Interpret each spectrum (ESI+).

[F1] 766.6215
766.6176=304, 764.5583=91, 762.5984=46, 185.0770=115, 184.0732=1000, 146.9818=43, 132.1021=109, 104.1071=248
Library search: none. No formula scored well. By mass alone: 132.1021 C6H14NO2+, 104.1071 C5H14NO+. Often a marker: 104.1071 (choline); isomers are possible. Observed at 18.3 min.

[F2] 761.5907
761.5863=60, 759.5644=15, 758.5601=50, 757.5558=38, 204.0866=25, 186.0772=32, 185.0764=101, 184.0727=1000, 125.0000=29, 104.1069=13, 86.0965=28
Likely the lipid PC 34:1 (C42H82NO8P, [M+H]+). What was isolated is the M+1 isotope of that ion. (p = 0.86). Observed at 18.2 min.

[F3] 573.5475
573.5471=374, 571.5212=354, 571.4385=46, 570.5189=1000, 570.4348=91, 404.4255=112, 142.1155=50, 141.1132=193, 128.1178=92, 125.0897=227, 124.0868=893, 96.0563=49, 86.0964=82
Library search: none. No formula scored well. By mass alone: 128.1178 C6H14N3+, 86.0964 C5H12N+. Observed at 17.4 min.

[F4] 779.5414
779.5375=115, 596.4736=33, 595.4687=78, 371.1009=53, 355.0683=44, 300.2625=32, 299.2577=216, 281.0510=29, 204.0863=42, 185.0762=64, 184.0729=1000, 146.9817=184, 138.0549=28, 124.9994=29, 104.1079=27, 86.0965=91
Likely the lipid PC 36:6 (C44H76NO8P, [M+H]+). What was isolated is the M+1 isotope of that ion. (p = 0.76). Observed at 18.3 min.

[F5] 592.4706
592.4700=1000 (C34H67KNO4+ precursor), 590.5137=212, 438.4677=110 (C29H60NO+), 421.4600=173, 420.4565=560 (C29H58N+), 184.0744=95, 155.0104=63 (C5H8KO3+), 144.1023=100 (C7H14NO2+), 104.1071=184 (C5H14NO+), 97.1018=77 (C7H13+), 95.0861=64 (C7H11+), 85.0286=741 (C4H5O2+)
Tentatively the lipid CAR 27:0 (C34H67NO4, [M+K]+). Another ion of the same compound would help confirm this. (p = 0.57). Observed at 17.5 min.

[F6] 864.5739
864.5714=865 (C46H84NNaO10P+ precursor), 806.5016=67, 805.4993=133 (C43H75NaO10P+ (C3H9N lost)), 683.5107=104, 682.5087=468, 681.5056=1000, 409.3281=45 (C23H46NaO4+), 210.0885=73, 184.0731=345, 146.9805=57 (C2H5NaO4P+), 86.0962=173 (C5H12N+)
C46H84NNaO10P+; most likely C46H84NO10P as [M+Na]+. No structure assigned. (p = 0.76). Observed at 16.9 min.

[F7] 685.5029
685.4999=1000 (C40H70NaO7+ precursor), 403.2446=71 (C22H36NaO5+), 397.3834=129 (C29H49+), 348.2221=83, 347.2193=394, 289.2152=52 (C19H29O2+), 184.0726=45 (C9H12O4+•)
Ion formula probably C40H70NaO7+. (p = 0.64). Observed at 18.4 min.

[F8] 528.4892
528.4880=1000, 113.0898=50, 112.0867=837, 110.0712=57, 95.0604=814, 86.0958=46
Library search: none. Formula candidates: C34H62N3O+ 0.68. If right, neutral C34H61N3O, [M+H]+. Under C34H62N3O+: peaks explained: 112.0867 C5H10N3+, 110.0712 C5H8N3+, 95.0604 C5H7N2+, 86.0958 C5H12N+. Observed at 17.5 min.

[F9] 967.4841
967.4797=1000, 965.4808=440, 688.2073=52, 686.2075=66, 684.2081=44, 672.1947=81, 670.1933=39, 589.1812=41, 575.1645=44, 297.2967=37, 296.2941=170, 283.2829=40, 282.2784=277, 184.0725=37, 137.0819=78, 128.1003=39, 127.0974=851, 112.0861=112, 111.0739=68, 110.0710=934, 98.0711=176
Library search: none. No formula scored well. By mass alone: 127.0974 C5H11N4+, 112.0861 C5H10N3+, 110.0710 C5H8N3+. Often a marker: 110.0710 (histidine immonium); isomers are possible. Observed at 17.8 min.

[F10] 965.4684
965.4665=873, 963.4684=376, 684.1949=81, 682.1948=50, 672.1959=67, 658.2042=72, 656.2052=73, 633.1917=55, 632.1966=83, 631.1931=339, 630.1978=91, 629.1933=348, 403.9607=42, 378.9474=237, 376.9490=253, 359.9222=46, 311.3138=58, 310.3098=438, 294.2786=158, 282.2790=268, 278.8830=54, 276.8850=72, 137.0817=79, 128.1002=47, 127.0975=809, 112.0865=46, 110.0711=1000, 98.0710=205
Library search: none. No formula scored well. By mass alone: 127.0975 C5H11N4+, 98.0710 C4H8N3+. Observed at 17.0 min.

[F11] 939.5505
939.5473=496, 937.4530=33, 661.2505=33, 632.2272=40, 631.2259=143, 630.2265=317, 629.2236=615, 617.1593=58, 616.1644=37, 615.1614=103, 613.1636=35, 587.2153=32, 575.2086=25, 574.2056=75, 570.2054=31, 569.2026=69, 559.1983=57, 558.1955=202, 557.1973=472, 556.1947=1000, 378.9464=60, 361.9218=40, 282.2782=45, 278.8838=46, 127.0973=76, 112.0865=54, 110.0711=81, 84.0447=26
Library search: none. No formula scored well. By mass alone: 127.0973 C5H11N4+, 112.0865 C5H10N3+. Observed at 16.9 min.

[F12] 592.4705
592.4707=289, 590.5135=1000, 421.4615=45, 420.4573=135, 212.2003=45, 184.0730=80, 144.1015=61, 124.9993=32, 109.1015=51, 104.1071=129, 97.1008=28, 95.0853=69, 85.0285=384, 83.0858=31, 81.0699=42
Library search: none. No formula scored well. By mass alone: 109.1015 C8H13+, 104.1071 C5H14NO+, 95.0853 C7H11+, 85.0285 C4H5O2+. Observed at 17.1 min.

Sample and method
Sample origin: Iotrochota (sponge)
Study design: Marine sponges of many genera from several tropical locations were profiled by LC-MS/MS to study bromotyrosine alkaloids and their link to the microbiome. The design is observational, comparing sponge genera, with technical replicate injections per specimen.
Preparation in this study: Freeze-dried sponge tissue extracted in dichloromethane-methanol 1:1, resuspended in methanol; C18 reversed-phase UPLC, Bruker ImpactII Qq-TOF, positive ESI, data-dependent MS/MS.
Extract: dichloromethane-methanol (1:1)
Setting: Solomon Islands
Method: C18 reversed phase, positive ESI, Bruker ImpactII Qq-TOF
Material: frozen sponge tissue
Project: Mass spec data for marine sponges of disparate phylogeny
Tags: Marine sponge, Natural products
Repository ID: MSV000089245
